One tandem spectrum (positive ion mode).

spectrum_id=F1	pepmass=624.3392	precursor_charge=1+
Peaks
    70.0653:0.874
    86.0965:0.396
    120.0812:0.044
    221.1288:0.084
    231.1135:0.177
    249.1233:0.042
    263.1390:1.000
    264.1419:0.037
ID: Best ion formula, uncertain: C33H46N5O7+. RT = 4.1 min

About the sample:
Source given for the study: Mammalia
Mass spectrometer: Q Exactive
Preparation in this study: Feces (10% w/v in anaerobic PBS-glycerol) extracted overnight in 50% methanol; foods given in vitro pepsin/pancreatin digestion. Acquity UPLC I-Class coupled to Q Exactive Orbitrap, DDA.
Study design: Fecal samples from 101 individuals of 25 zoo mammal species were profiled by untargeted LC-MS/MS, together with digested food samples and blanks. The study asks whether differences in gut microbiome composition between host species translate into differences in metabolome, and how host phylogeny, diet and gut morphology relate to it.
Method: LC-MS/MS, Q Exactive, DDA
Extract: 50% methanol
Material: in vitro digested food
Data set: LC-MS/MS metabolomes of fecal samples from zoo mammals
Keywords: Feces
